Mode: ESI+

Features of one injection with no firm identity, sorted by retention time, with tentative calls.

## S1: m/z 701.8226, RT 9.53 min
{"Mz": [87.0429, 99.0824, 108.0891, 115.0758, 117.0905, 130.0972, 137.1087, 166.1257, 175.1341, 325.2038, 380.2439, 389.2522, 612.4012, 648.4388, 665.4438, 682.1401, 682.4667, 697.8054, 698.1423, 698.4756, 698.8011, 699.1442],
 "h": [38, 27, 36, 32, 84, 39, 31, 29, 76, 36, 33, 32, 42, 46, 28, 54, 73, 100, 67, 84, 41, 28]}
By mass alone: 130.0972 C5H12N3O+, 115.0758 C6H11O2+.

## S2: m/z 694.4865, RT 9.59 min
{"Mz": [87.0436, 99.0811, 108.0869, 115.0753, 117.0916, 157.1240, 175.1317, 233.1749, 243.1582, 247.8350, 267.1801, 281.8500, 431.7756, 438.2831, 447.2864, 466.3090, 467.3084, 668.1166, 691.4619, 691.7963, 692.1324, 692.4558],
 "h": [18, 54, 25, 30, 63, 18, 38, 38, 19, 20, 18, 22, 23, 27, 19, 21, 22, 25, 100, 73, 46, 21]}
By mass alone: 117.0916 C6H13O2+, 115.0753 C6H11O2+, 99.0811 C6H11O+, 87.0436 C4H7O2+.

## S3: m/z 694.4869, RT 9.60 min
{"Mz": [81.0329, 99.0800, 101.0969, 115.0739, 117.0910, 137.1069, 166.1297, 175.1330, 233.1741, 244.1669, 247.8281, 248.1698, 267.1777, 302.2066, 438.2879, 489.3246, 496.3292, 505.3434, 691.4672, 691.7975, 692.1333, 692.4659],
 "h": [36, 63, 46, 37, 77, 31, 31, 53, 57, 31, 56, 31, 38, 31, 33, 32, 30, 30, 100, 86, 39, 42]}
By mass alone: 137.1069 C8H13N2+, 117.0910 C6H13O2+, 101.0969 C6H13O+.

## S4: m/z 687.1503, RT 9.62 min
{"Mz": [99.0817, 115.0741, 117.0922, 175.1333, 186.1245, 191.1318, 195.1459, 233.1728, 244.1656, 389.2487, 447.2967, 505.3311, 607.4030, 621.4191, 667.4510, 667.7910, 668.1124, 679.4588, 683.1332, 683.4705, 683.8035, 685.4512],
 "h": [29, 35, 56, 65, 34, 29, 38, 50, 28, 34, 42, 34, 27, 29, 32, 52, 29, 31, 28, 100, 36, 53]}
No annotation.

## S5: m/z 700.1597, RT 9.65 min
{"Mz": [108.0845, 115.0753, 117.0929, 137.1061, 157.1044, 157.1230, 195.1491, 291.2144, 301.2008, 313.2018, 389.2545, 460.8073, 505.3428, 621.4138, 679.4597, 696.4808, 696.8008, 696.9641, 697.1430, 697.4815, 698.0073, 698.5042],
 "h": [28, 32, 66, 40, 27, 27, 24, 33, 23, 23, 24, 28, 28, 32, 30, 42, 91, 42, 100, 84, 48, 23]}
By mass alone: 157.1230 C9H17O2+, 115.0753 C6H11O2+.

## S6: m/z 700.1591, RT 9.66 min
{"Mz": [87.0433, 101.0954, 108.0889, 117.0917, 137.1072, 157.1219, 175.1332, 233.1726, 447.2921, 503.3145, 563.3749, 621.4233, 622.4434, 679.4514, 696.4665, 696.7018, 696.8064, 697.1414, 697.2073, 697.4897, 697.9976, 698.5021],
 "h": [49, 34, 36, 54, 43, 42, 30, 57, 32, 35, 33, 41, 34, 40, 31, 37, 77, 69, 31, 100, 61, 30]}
By mass alone: 137.1072 C8H13N2+, 117.0917 C6H13O2+.

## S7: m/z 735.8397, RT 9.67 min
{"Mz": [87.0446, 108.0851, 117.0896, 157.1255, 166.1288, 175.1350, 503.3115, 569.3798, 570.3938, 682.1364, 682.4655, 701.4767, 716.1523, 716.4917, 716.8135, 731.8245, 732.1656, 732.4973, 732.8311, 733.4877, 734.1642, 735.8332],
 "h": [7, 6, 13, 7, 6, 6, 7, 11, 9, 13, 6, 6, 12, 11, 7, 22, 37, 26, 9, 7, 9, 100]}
By mass alone: 87.0446 C4H7O2+.

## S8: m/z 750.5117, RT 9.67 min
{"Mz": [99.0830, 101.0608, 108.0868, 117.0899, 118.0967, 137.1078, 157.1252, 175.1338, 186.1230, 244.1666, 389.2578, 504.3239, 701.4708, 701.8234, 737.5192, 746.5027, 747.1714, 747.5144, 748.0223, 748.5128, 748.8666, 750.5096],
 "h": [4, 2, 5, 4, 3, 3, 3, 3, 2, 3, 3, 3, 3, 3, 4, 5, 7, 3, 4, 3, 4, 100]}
By mass alone: 137.1078 C8H13N2+.

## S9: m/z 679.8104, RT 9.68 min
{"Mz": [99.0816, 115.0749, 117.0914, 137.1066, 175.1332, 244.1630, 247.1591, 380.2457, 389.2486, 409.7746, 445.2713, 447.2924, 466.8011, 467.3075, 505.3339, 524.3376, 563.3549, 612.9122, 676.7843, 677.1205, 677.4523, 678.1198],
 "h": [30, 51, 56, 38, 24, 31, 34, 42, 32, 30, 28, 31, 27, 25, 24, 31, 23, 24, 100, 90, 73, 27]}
By mass alone: 137.1066 C8H13N2+, 117.0914 C6H13O2+.

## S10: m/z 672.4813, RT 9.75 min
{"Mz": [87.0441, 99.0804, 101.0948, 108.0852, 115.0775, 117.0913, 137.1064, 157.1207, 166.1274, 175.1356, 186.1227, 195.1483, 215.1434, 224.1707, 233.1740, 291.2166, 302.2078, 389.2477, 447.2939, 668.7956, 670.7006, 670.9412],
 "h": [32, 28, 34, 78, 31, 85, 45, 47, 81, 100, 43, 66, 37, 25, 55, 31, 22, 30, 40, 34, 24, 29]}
By mass alone: 117.0913 C6H13O2+, 99.0804 C6H11O+, 87.0441 C4H7O2+.

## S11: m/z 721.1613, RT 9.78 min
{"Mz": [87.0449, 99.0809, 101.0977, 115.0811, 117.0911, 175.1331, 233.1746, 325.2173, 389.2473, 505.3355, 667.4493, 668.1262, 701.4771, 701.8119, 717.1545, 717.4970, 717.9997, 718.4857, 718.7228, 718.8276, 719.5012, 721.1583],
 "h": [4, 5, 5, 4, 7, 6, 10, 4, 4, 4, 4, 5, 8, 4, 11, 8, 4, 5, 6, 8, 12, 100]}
By mass alone: 117.0911 C6H13O2+, 99.0809 C6H11O+.

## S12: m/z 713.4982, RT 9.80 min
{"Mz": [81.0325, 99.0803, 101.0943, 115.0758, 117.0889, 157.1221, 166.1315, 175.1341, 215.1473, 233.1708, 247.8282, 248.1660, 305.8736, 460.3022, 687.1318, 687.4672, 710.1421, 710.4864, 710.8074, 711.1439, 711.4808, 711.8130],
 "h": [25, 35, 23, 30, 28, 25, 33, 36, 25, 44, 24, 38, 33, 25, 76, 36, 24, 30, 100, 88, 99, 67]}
By mass alone: 115.0758 C6H11O2+, 99.0803 C6H11O+.

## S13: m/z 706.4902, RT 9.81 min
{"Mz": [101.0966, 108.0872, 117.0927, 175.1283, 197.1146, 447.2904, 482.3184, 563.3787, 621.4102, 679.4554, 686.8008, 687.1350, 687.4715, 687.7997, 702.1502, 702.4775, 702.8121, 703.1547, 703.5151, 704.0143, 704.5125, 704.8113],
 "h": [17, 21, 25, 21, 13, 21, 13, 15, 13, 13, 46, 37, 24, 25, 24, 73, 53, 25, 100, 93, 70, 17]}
By mass alone: 101.0966 C6H13O+.

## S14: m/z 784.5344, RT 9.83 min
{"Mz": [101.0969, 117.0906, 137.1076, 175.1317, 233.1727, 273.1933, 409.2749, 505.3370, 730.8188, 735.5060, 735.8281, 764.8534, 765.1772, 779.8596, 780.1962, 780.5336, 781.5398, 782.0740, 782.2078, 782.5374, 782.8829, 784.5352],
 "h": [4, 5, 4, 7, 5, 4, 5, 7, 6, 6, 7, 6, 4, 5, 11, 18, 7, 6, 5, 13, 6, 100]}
By mass alone: 137.1076 C8H13N2+, 101.0969 C6H13O+.

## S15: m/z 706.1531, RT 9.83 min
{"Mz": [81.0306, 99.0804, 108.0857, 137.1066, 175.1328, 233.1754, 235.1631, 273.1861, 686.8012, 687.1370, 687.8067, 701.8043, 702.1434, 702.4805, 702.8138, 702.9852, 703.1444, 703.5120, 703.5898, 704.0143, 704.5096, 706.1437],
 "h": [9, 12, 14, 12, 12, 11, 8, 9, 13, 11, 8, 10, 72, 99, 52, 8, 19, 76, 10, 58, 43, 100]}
By mass alone: 99.0804 C6H11O+.

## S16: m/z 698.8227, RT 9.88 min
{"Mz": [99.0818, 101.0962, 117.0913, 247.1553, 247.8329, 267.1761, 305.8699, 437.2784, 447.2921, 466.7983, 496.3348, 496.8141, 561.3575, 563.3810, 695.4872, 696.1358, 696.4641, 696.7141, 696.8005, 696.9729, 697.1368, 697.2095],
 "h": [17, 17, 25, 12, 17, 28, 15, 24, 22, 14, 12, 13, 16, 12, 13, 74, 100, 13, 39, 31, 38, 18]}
By mass alone: 117.0913 C6H13O2+, 101.0962 C6H13O+.

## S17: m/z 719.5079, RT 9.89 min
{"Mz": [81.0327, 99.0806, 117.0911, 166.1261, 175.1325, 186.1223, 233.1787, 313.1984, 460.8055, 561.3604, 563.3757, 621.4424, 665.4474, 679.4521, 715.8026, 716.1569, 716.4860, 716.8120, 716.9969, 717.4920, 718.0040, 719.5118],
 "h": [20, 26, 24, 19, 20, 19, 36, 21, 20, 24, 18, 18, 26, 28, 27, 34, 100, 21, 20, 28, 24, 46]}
By mass alone: 117.0911 C6H13O2+, 99.0806 C6H11O+.

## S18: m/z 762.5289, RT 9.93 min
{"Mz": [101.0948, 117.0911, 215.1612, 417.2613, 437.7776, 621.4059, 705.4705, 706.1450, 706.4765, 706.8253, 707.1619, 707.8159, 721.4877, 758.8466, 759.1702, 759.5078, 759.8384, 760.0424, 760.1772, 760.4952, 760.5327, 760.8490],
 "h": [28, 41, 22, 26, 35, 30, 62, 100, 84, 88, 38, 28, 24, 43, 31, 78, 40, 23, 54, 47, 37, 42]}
Tentative composition C40H77NO10P+. A better scan would help confirm this. Some main peaks are unassigned, so the spectrum may be mixed.

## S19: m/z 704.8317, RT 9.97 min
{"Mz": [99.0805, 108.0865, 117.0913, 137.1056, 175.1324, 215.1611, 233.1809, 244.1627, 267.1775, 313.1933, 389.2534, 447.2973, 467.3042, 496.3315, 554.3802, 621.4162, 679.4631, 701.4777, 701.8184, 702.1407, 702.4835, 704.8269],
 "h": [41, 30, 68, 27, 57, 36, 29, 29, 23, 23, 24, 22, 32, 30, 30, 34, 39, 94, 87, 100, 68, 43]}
By mass alone: 117.0913 C6H13O2+, 99.0805 C6H11O+.

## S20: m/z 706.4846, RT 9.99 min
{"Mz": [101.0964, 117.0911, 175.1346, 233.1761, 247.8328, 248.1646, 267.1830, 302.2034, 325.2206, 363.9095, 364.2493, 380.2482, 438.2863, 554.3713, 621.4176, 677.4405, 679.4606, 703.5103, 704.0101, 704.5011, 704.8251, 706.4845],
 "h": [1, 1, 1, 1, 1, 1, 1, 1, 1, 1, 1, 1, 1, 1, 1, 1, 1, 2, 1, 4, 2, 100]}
By mass alone: 117.0911 C6H13O2+, 101.0964 C6H13O+.

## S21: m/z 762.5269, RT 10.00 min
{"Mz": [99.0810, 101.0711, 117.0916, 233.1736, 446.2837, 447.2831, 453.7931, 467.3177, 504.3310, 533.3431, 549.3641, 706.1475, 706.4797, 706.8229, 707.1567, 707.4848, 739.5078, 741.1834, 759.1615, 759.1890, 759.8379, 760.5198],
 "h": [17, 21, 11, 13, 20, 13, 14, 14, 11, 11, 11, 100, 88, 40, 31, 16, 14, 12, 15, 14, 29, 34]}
Tentative composition C40H77NO10P+. A better scan would help confirm this. Some main peaks are unassigned, so the spectrum may be mixed.

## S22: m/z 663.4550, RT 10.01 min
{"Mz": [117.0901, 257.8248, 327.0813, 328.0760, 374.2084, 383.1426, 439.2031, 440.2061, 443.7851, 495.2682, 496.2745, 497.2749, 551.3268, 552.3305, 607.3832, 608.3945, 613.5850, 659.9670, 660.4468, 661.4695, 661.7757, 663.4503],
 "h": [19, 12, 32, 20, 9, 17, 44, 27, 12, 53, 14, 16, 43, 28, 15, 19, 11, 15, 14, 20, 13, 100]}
Likely Tris(2,4-di-tert-butylphenyl)phosphate, CC(C)(C)c1ccc(OP(=O)(Oc2ccc(C(C)(C)C)cc2C(C)(C)C)Oc2ccc(C(C)(C)C)cc2C(C)(C)C)c(C(C)(C)C)c1 (C42H63O4P, [M+H]+).
